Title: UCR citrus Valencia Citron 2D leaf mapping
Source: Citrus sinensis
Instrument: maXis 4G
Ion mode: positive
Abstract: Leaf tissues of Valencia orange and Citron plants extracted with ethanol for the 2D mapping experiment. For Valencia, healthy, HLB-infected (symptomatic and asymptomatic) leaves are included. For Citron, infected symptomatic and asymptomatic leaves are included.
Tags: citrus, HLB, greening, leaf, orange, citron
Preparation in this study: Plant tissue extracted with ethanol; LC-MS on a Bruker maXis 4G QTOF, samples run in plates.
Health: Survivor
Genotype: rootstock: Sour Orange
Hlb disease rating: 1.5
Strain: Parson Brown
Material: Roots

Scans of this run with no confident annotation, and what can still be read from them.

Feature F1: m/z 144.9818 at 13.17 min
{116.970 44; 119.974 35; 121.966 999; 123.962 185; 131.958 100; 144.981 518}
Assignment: Reads as inorganic or metal-containing ion. Estimated probability 0.80.

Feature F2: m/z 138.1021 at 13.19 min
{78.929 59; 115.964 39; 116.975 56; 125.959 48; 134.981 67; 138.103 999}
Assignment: Tentative composition C7H12N3+.

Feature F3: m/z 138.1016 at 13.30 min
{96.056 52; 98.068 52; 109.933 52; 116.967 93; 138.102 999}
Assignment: Tentative composition C7H12N3+.

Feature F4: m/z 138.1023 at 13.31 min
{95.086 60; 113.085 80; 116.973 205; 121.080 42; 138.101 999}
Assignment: C7H12N3+; most likely C7H11N3 as [M+H]+. No structure assigned.

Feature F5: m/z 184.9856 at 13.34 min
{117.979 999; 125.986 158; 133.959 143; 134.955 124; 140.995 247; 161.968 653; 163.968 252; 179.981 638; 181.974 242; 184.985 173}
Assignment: Reads as inorganic or metal-containing ion. Estimated probability 0.80.

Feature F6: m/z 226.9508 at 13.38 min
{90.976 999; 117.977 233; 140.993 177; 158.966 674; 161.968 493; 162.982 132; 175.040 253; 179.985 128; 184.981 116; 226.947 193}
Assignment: Reads as inorganic or metal-containing ion. A better scan would help confirm this. Estimated probability 0.78.

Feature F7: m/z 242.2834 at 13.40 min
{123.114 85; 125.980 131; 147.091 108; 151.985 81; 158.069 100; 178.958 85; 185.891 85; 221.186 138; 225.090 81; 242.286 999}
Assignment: Ion formula C16H36N+; adduct and structure open. A better scan would help confirm this.

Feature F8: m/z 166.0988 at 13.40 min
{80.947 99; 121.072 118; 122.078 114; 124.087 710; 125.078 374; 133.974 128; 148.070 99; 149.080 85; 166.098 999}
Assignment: Tentative composition C8H12N3O+. A better scan would help confirm this.

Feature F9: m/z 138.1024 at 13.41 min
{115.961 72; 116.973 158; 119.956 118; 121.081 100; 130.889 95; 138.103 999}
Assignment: Tentative composition C7H12N3+.

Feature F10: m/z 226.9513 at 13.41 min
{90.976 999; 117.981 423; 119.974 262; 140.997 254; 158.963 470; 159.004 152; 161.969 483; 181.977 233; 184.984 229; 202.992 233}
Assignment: Reads as inorganic or metal-containing ion. Estimated probability 0.80.

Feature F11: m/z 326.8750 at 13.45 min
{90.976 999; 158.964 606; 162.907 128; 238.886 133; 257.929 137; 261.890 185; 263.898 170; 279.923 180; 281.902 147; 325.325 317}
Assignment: Reads as inorganic or metal-containing ion. A better scan would help confirm this. Estimated probability 0.62.

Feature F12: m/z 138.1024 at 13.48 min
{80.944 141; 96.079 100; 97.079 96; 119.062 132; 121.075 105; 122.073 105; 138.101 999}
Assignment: Tentative composition C7H12N3+.

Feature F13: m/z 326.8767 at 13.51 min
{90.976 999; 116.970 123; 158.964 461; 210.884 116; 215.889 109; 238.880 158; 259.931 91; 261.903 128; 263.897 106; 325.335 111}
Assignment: Reads as inorganic or metal-containing ion. A better scan would help confirm this. Estimated probability 0.78.

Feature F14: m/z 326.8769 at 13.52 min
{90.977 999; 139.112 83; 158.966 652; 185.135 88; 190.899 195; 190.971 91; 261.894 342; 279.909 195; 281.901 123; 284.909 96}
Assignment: Reads as inorganic or metal-containing ion. A better scan would help confirm this. Estimated probability 0.76.

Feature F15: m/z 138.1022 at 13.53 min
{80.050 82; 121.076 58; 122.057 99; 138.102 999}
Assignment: C7H12N3+; most likely C7H11N3 as [M+H]+. No structure assigned. Estimated probability 0.92.
Chance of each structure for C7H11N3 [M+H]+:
4,5,6,7-tetrahydro-1H-indazol-5-amine, NC1CCc2[nH]ncc2C1 (0.10)
2-(2,3-dihydropyridin-2-yl)ethanimidamide, N=C(N)CC1CC=CC=N1 (0.04)
1-(1-aminoethenylimino)penta-2,4-dien-2-amine, C=CC=C(N)C=NC(=C)N (0.04)
not listed (0.82)
Peak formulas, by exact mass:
80.050 = C5H6N+ (C2H6N2 lost)
121.076 = C7H9N2+ (NH3 lost)
138.102 = precursor

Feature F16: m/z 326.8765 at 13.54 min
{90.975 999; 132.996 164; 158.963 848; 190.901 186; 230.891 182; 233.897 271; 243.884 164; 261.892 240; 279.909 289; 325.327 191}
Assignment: Reads as inorganic or metal-containing ion. A better scan would help confirm this. Estimated probability 0.78.

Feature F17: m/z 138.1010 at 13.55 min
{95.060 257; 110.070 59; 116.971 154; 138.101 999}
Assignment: Tentative composition C5H13N3Na+. A better scan would help confirm this.

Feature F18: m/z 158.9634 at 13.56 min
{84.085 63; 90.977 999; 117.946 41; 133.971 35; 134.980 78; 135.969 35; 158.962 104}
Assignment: Probably not a sample metabolite as such: salt cluster ion, C2H2O4Na3+. A better scan would help confirm this. Estimated probability 0.95.

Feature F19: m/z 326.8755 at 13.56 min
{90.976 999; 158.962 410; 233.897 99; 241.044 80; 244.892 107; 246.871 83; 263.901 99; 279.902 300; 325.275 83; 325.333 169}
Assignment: Reads as inorganic or metal-containing ion. A better scan would help confirm this. Estimated probability 0.78.

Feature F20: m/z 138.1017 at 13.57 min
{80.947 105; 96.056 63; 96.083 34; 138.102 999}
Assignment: Tentative composition C7H12N3+.

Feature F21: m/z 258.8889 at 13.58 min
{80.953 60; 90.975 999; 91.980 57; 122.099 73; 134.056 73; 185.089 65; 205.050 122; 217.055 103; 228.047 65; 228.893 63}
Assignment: Reads as inorganic or metal-containing ion. A better scan would help confirm this. Estimated probability 0.75.

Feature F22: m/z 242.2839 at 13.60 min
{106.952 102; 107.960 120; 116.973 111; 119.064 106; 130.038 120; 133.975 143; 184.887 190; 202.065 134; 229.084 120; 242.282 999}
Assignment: Tentative composition C16H36N+.

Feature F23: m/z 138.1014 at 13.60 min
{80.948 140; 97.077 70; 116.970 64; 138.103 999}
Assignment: Tentative composition C7H12N3+. A better scan would help confirm this.

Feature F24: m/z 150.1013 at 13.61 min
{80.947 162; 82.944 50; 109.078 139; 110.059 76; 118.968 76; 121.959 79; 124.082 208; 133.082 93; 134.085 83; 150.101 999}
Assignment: Ion formula C8H12N3+; adduct and structure open. A better scan would help confirm this.

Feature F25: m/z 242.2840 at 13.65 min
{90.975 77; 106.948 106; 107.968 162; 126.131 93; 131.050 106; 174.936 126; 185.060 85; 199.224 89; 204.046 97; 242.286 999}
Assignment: Tentative composition C16H36N+.

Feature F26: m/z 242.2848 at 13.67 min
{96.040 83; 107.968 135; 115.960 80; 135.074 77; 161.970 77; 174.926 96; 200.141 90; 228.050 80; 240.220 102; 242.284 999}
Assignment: Tentative composition C16H36N+. A better scan would help confirm this.

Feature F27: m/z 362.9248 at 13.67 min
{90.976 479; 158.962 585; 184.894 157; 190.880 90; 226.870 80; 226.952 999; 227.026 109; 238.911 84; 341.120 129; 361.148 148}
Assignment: Reads as inorganic or metal-containing ion. Estimated probability 0.80.

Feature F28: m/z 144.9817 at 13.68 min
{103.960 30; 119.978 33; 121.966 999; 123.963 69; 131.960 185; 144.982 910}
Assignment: Reads as inorganic or metal-containing ion. Estimated probability 0.80.

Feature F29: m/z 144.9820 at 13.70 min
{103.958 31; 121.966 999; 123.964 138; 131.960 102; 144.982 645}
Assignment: Reads as inorganic or metal-containing ion. Estimated probability 0.80.

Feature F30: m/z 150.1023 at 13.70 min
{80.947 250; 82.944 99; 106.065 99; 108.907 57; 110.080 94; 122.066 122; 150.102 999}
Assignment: Ion formula C8H12N3+; adduct and structure open. A better scan would help confirm this.

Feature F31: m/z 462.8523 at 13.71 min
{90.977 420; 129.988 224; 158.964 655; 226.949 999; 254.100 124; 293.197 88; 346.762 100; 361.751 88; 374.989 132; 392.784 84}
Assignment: Reads as inorganic or metal-containing ion. Estimated probability 0.80.

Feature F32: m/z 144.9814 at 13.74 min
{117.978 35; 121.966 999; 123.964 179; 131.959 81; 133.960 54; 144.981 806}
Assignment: Reads as inorganic or metal-containing ion. Estimated probability 0.80.

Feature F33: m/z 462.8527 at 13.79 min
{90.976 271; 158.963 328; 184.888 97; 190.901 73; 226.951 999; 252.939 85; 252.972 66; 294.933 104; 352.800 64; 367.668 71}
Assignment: Reads as inorganic or metal-containing ion. Estimated probability 0.80.

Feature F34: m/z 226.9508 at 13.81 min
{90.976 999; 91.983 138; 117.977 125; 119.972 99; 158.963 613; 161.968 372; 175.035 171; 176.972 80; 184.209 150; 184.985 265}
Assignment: Reads as inorganic or metal-containing ion. Estimated probability 0.80.
